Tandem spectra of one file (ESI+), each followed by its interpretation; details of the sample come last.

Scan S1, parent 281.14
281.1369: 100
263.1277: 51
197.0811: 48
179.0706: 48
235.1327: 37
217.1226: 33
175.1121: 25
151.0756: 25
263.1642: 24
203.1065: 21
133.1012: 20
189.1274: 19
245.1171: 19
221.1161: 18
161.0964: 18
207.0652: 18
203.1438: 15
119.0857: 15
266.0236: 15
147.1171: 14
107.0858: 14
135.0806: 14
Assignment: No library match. No confident formula. Fragments with one fitting formula: 147.1171 C11H15+, 135.0806 C9H11O+, 133.1012 C10H13+, 119.0857 C9H11+, 107.0858 C8H11+. tR 333 s.

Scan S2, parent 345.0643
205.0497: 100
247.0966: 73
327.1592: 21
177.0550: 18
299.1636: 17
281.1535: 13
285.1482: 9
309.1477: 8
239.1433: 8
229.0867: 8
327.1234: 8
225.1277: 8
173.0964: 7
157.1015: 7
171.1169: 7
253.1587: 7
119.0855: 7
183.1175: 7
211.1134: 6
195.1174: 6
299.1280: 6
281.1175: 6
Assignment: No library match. No confident formula. Fragments with one fitting formula: 119.0855 C9H11+. tR 366 s.

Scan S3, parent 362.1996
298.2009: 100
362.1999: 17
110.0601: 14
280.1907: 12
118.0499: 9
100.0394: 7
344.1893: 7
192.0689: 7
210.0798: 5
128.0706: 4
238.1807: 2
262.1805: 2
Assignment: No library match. No confident formula. Fragments with one fitting formula: 118.0499 C4H8NO3+, 110.0601 C6H8NO+, 100.0394 C4H6NO2+. tR 367 s.

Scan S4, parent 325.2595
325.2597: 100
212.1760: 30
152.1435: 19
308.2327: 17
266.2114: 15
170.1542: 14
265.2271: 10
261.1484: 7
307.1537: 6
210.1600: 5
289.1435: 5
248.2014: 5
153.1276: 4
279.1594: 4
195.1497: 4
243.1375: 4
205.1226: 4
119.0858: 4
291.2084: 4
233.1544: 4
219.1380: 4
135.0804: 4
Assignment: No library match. No confident formula. Fragments with one fitting formula: 170.1542 C10H20NO+, 152.1435 C10H18N+, 119.0858 C9H11+. tR 398 s.

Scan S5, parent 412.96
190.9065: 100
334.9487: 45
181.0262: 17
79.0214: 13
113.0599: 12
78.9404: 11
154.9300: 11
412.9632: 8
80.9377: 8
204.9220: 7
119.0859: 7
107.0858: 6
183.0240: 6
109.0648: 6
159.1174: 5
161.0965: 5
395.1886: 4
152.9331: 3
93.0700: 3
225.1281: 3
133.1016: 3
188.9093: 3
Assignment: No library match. No confident formula. Fragments with one fitting formula: 159.1174 C12H15+, 119.0859 C9H11+, 113.0599 C6H9O2+, 109.0648 C7H9O+, 107.0858 C8H11+. tR 411 s.

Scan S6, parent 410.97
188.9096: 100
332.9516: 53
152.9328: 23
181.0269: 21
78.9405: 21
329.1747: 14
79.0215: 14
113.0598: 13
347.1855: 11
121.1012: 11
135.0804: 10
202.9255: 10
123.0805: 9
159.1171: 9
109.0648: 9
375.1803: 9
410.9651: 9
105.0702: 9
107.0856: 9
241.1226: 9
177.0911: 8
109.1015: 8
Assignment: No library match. No confident formula. Fragments with one fitting formula: 159.1171 C12H15+, 135.0804 C9H11O+, 123.0805 C8H11O+, 121.1012 C9H13+, 113.0598 C6H9O2+, 109.1015 C8H13+, 109.0648 C7H9O+, 107.0856 C8H11+, 105.0702 C8H9+. tR 411 s.

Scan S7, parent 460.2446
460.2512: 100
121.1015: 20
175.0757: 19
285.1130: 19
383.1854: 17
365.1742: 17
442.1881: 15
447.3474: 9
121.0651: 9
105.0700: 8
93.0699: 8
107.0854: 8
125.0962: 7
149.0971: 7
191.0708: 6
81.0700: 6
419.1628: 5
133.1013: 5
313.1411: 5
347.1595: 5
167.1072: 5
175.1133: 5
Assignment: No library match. No confident formula. Fragments with one fitting formula: 167.1072 C10H15O2+, 133.1013 C10H13+, 125.0962 C8H13O+, 121.1015 C9H13+, 121.0651 C8H9O+, 107.0854 C8H11+, 105.0700 C8H9+, 93.0699 C7H9+, 81.0700 C6H9+. tR 429 s.

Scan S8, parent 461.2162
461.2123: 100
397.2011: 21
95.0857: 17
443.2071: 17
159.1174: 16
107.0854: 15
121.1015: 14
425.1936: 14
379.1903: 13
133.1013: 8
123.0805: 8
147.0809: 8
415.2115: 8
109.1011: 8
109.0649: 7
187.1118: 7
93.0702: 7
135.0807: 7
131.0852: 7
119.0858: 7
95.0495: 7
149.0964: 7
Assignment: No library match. No confident formula. Fragments with one fitting formula: 159.1174 C12H15+, 149.0964 C10H13O+, 135.0807 C9H11O+, 133.1013 C10H13+, 131.0852 C10H11+, 123.0805 C8H11O+, 121.1015 C9H13+, 119.0858 C9H11+, 109.1011 C8H13+, 109.0649 C7H9O+, 107.0854 C8H11+, 95.0857 C7H11+, 95.0495 C6H7O+, 93.0702 C7H9+. tR 452 s.

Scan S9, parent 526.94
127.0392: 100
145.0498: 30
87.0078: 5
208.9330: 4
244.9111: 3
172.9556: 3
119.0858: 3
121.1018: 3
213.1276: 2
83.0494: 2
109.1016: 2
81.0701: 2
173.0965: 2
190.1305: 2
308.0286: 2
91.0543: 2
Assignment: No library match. No confident formula. Fragments with one fitting formula: 145.0498 C6H9O4+, 127.0392 C6H7O3+. tR 454 s.

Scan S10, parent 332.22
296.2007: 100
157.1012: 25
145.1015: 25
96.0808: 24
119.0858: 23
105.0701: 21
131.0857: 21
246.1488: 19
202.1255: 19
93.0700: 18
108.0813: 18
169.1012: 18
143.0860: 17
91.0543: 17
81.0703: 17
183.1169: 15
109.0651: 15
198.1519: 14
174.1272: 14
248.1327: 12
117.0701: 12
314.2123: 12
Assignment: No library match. No confident formula. Fragments with one fitting formula: 174.1272 C12H16N+, 131.0857 C10H11+, 119.0858 C9H11+, 117.0701 C9H9+, 109.0651 C7H9O+, 108.0813 C7H10N+, 105.0701 C8H9+, 96.0808 C6H10N+, 93.0700 C7H9+, 91.0543 C7H7+, 81.0703 C6H9+. tR 458 s.

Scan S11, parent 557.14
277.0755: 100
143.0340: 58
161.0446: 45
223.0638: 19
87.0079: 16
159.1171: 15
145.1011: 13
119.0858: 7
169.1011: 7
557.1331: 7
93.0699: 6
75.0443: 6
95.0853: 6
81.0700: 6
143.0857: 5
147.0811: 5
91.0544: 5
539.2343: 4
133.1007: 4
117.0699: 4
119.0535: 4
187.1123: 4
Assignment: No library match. No confident formula. Fragments with one fitting formula: 169.1011 C13H13+, 161.0446 C6H9O5+, 159.1171 C12H15+, 143.0857 C11H11+, 119.0858 C9H11+, 95.0853 C7H11+, 93.0699 C7H9+, 87.0079 C3H3O3+, 81.0700 C6H9+, 75.0443 C3H7O2+. tR 466 s.

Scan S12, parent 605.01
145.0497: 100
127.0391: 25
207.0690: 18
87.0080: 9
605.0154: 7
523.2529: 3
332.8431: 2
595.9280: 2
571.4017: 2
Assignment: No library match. No confident formula. Fragments with one fitting formula: 145.0497 C6H9O4+, 127.0391 C6H7O3+, 87.0080 C3H3O3+. tR 475 s.

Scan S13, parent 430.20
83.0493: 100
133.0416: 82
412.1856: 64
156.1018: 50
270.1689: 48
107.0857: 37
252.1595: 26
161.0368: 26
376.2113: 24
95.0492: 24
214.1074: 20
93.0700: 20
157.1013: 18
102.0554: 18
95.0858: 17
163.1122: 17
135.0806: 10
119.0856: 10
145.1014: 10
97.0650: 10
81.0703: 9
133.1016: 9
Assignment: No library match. No confident formula. Fragments with one fitting formula: 163.1122 C11H15O+, 156.1018 C8H14NO2+, 135.0806 C9H11O+, 133.1016 C10H13+, 119.0856 C9H11+, 107.0857 C8H11+, 102.0554 C4H8NO2+, 97.0650 C6H9O+, 95.0858 C7H11+, 95.0492 C6H7O+, 93.0700 C7H9+, 83.0493 C5H7O+, 81.0703 C6H9+. tR 476 s.

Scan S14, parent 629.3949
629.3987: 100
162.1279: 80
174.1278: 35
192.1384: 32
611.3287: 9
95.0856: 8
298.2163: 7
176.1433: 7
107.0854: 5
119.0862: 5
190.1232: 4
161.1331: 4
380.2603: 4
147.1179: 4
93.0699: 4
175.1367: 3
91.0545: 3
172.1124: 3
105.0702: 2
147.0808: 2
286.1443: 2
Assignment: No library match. No confident formula. Fragments with one fitting formula: 174.1278 C12H16N+, 162.1279 C11H16N+, 119.0862 C9H11+, 107.0854 C8H11+, 95.0856 C7H11+. tR 488 s.

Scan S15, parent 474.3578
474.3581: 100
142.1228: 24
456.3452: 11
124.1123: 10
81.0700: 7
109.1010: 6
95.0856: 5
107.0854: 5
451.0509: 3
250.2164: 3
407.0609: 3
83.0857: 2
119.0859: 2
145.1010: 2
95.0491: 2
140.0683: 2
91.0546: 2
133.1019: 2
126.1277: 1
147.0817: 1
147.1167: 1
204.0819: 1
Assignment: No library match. No confident formula. Fragments with one fitting formula: 147.1167 C11H15+, 142.1228 C8H16NO+, 133.1019 C10H13+, 126.1277 C8H16N+, 124.1123 C8H14N+, 119.0859 C9H11+, 109.1010 C8H13+, 107.0854 C8H11+, 95.0856 C7H11+, 95.0491 C6H7O+, 91.0546 C7H7+, 83.0857 C6H11+, 81.0700 C6H9+. tR 493 s.

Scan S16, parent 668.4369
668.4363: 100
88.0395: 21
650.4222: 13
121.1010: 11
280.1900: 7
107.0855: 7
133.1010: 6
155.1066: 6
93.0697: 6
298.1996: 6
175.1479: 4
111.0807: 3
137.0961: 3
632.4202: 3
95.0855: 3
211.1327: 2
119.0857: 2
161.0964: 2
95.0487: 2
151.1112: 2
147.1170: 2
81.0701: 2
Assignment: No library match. No confident formula. Fragments with one fitting formula: 155.1066 C9H15O2+, 147.1170 C11H15+, 137.0961 C9H13O+, 133.1010 C10H13+, 121.1010 C9H13+, 119.0857 C9H11+, 111.0807 C7H11O+, 107.0855 C8H11+, 95.0855 C7H11+, 93.0697 C7H9+, 88.0395 C3H6NO2+, 81.0701 C6H9+. tR 495 s.

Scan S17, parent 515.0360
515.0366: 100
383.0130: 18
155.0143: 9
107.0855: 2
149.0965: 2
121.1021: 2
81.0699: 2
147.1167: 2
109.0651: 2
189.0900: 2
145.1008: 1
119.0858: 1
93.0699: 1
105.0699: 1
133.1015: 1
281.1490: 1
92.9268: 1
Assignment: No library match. No confident formula. Fragments with one fitting formula: 149.0965 C10H13O+, 147.1167 C11H15+, 133.1015 C10H13+, 119.0858 C9H11+, 109.0651 C7H9O+, 107.0855 C8H11+, 105.0699 C8H9+, 93.0699 C7H9+, 81.0699 C6H9+. tR 498 s.

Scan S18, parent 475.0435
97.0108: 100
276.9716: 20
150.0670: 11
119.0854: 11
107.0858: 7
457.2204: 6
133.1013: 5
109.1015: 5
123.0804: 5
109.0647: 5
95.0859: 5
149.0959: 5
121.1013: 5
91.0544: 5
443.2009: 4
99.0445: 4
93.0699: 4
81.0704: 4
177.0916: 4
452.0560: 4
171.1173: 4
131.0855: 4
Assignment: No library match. No confident formula. Fragments with one fitting formula: 133.1013 C10H13+, 123.0804 C8H11O+, 119.0854 C9H11+, 109.1015 C8H13+, 107.0858 C8H11+. tR 498 s.

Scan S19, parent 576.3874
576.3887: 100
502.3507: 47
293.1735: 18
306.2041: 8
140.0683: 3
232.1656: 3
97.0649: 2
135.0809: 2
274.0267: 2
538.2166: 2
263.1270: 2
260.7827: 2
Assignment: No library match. No confident formula. tR 502 s.

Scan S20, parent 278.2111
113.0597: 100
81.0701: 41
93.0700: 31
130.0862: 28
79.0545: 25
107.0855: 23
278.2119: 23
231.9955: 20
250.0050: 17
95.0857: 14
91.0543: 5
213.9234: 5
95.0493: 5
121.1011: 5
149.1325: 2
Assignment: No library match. No confident formula. Fragments with one fitting formula: 130.0862 C6H12NO2+, 113.0597 C6H9O2+, 107.0855 C8H11+, 95.0857 C7H11+, 93.0700 C7H9+, 81.0701 C6H9+, 79.0545 C6H7+. tR 503 s.

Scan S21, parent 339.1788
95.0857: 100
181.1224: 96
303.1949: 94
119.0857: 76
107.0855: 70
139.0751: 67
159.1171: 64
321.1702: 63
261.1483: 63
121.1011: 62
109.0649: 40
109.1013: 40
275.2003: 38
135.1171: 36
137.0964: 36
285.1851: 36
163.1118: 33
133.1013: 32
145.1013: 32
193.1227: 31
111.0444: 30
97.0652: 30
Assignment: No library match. No confident formula. Fragments with one fitting formula: 163.1118 C11H15O+, 159.1171 C12H15+, 137.0964 C9H13O+, 135.1171 C10H15+, 133.1013 C10H13+, 121.1011 C9H13+, 119.0857 C9H11+, 111.0444 C6H7O2+, 109.1013 C8H13+, 109.0649 C7H9O+, 107.0855 C8H11+, 97.0652 C6H9O+, 95.0857 C7H11+. tR 509 s.

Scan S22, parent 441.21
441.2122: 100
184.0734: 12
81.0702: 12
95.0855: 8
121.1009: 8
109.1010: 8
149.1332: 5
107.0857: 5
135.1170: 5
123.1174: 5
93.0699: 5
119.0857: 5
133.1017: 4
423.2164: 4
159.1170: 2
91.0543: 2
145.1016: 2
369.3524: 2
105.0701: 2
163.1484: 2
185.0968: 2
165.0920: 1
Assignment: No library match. No confident formula. Fragments with one fitting formula: 163.1484 C12H19+, 159.1170 C12H15+, 149.1332 C11H17+, 135.1170 C10H15+, 133.1017 C10H13+, 123.1174 C9H15+, 121.1009 C9H13+, 119.0857 C9H11+, 109.1010 C8H13+, 107.0857 C8H11+, 105.0701 C8H9+, 95.0855 C7H11+, 93.0699 C7H9+, 91.0543 C7H7+, 81.0702 C6H9+. tR 513 s.

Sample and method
Source given for the study: environmental samples
Acquired on: Q Exactive
Method: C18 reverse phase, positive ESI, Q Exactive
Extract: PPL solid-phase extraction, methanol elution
Material: seawater dissolved organic matter
Dataset: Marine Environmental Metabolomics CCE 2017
